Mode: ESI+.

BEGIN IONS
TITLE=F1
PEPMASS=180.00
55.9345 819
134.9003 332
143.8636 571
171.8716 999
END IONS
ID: Reads as inorganic or metal-containing ion. This scan alone may not settle the call. Eluted at 20.0 min.

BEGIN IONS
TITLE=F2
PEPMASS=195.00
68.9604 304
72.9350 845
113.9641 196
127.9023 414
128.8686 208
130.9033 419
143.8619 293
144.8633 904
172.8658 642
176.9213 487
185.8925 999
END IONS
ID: Reads as inorganic or metal-containing ion. Eluted at 20.0 min.

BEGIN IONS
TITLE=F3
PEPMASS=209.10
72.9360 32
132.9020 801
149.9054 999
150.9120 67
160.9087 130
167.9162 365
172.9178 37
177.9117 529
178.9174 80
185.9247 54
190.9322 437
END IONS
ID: Reads as inorganic or metal-containing ion. Eluted at 20.0 min.

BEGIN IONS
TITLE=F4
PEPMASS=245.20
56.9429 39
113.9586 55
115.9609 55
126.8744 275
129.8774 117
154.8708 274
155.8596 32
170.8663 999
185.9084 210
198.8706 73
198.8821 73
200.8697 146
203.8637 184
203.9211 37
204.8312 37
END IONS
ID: Reads as inorganic or metal-containing ion. Eluted at 20.0 min.

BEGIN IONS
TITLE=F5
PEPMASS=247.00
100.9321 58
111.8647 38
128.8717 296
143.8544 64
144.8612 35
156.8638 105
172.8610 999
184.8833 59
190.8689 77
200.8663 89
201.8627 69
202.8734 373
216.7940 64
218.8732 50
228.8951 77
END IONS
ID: Reads as inorganic or metal-containing ion. Eluted at 20.0 min.

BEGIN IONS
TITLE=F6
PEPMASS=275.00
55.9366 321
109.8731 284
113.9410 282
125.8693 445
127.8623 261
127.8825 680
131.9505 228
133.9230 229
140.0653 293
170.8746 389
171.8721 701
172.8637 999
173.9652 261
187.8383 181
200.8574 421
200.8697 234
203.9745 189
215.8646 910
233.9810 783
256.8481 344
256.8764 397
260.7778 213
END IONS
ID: Reads as inorganic or metal-containing ion. This scan alone may not settle the call. Eluted at 20.0 min.

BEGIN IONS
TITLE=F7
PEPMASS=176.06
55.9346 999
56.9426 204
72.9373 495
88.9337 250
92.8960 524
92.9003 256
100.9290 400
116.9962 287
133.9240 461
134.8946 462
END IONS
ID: Reads as inorganic or metal-containing ion. Eluted at 20.0 min.

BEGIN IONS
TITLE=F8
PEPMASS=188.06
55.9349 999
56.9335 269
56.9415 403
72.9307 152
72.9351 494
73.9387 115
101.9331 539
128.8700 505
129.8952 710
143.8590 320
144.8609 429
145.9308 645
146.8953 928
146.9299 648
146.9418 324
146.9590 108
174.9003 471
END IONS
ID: Reads as inorganic or metal-containing ion. This scan alone may not settle the call. Eluted at 20.0 min.

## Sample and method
Source: Mus musculus
MS platform: ABI Sciex 5600 TripleTOF
Study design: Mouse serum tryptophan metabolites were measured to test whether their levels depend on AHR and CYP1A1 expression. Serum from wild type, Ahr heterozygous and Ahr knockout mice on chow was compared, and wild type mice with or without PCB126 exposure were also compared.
Genotype: wild type
Treatment: none (chow diet)
Material: serum
This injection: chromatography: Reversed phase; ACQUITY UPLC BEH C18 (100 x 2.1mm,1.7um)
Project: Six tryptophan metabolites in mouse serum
